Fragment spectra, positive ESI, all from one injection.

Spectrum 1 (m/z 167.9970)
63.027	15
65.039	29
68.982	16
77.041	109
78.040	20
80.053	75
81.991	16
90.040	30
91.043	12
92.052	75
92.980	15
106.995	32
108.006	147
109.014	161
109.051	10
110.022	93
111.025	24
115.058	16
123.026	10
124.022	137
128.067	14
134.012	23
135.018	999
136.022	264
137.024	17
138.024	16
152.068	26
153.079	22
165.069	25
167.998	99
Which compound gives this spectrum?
Ranked ion formulas (unconfirmed): C3H6NO5S+ (38% of fragment height). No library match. RT 1.8 min.

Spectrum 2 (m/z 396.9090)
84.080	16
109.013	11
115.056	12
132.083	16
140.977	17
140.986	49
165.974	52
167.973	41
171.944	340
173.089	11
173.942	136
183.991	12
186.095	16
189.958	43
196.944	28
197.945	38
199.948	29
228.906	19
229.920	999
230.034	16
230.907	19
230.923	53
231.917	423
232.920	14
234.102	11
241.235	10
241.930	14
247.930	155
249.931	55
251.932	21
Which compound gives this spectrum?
Reads as inorganic or metal-containing ion. (p = 0.80). RT 1.8 min.

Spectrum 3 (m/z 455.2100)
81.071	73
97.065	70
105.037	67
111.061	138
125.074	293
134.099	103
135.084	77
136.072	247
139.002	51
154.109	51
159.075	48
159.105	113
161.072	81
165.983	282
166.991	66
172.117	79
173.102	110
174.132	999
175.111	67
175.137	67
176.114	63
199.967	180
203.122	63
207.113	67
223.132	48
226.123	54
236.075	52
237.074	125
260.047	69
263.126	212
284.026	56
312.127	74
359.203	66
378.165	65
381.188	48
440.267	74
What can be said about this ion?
By mass alone: 154.109 C6H12N5+, 97.065 C6H9O+, 81.071 C6H9+. No confident formula. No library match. RT 1.8 min.

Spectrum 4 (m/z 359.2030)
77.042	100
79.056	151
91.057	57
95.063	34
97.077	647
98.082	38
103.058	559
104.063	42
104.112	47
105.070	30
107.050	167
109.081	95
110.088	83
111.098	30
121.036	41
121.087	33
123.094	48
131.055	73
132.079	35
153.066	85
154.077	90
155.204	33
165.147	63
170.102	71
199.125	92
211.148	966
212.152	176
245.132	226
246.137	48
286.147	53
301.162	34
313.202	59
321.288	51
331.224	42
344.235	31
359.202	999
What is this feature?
By mass alone: 107.050 C7H7O+, 97.077 C5H9N2+. No confident formula. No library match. RT 1.8 min.

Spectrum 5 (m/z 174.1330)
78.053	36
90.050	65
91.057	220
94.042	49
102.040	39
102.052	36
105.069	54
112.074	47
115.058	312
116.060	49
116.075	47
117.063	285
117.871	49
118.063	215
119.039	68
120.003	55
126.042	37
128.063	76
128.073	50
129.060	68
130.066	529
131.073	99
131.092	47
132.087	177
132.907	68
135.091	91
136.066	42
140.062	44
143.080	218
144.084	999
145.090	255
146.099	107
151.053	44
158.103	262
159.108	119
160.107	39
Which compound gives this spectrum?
Losses from the precursor: C3H6 to 132.087. No confident formula. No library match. RT 1.9 min.

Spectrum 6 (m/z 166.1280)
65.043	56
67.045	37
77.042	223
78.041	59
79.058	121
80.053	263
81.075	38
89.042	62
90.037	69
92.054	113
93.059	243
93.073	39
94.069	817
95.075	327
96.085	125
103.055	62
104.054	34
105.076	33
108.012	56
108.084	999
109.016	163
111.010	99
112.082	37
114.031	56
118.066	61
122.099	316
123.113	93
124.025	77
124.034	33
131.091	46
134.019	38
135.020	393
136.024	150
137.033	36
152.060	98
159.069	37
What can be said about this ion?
No confident formula. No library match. RT 1.9 min.

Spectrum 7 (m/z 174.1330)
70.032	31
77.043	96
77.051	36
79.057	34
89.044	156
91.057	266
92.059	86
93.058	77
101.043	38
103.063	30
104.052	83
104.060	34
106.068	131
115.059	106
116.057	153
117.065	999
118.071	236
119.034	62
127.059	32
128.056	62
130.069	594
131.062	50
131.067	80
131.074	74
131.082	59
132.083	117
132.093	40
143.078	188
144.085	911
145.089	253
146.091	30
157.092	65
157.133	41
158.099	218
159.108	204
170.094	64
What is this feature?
Losses from the precursor: C3H9N to 115.059. No confident formula. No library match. RT 1.9 min.

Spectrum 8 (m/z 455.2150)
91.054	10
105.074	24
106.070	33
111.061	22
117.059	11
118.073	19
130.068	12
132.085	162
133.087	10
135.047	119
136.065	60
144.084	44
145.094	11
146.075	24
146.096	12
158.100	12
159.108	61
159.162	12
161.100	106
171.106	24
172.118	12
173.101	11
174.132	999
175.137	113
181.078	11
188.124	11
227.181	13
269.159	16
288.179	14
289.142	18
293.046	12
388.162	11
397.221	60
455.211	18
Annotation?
Ranked ion formulas (unconfirmed): C24H31N4O3S+ (75% of fragment height). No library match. RT 1.9 min.

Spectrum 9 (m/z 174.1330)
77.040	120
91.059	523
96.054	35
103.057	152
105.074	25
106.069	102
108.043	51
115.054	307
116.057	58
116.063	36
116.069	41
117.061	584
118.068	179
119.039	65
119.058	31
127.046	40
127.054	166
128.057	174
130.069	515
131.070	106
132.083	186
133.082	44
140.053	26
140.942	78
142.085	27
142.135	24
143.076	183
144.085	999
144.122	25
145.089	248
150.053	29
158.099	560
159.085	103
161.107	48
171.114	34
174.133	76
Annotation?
Losses from the precursor: C5H8 to 106.069. No confident formula. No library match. RT 1.9 min.

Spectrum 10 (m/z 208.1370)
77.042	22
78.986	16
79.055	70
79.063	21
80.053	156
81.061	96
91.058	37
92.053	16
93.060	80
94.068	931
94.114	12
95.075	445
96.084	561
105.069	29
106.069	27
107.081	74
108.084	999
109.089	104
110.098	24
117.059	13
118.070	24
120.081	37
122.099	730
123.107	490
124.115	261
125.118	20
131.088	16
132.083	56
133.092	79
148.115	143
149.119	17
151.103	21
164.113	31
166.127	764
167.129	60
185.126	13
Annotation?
Losses from the precursor: C2H2O to 166.127, C2H4O2 to 148.115. No confident formula. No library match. RT 2.0 min.

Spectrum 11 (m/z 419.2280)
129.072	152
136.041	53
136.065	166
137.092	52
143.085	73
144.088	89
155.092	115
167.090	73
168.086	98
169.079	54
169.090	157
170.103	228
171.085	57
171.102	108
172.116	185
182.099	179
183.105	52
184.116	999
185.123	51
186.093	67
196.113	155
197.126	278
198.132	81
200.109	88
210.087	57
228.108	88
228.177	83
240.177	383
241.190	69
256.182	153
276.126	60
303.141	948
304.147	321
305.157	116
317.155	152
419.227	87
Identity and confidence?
Ranked ion formulas (unconfirmed): C22H29F2N4O2+ (74% of fragment height). The first would be C22H28F2N4O2 as [M+H]+. Assuming C22H29F2N4O2+: main product ions: 256.182 C16H22N3+, 196.113 C14H14N+, 184.116 C7H16F2NO2+, 182.099 C10H13FNO+, 169.090 C7H10FN4+, 136.041 C7H6NO2+, 129.072 C7H10FO+. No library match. RT 2.0 min.

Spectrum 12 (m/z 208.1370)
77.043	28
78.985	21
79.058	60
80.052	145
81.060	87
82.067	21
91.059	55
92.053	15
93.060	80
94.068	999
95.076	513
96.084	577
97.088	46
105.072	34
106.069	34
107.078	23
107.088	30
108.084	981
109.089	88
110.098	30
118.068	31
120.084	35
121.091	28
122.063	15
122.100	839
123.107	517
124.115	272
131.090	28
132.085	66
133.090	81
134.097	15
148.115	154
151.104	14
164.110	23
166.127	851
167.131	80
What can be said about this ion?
Losses from the precursor: C2H2O to 166.127, C2H4O2 to 148.115. No confident formula. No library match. RT 2.0 min.

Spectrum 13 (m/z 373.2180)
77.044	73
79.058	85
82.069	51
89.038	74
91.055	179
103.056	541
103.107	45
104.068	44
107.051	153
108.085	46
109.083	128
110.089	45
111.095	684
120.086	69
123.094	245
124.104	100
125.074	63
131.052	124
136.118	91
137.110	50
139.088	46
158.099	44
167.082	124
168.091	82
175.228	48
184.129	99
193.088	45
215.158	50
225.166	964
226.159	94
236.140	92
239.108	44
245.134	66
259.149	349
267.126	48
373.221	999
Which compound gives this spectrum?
By mass alone: 107.051 C7H7O+, 91.055 C7H7+. Possible markers: 91.055 (benzyl or tropylium). No confident formula. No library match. RT 2.0 min.

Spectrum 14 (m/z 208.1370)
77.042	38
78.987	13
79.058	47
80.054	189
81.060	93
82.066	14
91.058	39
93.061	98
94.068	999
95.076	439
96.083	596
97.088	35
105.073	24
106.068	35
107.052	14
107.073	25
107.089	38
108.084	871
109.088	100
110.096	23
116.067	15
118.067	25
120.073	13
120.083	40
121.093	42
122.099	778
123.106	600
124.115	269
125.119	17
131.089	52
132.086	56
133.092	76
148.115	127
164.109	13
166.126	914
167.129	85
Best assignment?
Losses from the precursor: C2H2O to 166.126, C2H4O2 to 148.115. No confident formula. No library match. RT 2.0 min.

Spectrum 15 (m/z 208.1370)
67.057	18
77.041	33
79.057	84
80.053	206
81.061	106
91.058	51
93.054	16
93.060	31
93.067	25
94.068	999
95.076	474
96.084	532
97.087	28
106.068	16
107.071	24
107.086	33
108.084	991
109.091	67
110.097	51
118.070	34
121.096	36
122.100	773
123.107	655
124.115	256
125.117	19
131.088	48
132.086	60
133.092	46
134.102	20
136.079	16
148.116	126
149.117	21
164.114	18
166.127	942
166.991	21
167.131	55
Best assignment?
Losses from the precursor: C2H2O to 166.127, C2H4O2 to 148.116. No confident formula. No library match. RT 2.0 min.

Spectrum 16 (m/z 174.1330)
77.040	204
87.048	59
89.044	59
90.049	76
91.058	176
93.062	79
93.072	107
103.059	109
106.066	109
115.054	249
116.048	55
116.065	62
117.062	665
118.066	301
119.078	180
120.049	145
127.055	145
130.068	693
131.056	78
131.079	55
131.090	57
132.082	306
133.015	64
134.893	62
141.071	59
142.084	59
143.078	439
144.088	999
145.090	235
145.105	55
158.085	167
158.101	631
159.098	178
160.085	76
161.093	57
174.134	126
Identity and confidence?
No confident formula. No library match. RT 2.0 min.

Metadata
Source: Bacillus velezensis and Burkholderia glumae
Instrument: Xevo G2 Q-Tof
Preparation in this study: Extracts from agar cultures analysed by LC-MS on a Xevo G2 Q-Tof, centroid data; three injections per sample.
Setting: co-culture zone, B. velezensis side
Treatment: co-culture with B. glumae
Data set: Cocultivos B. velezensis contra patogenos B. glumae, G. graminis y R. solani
Tags: coculture
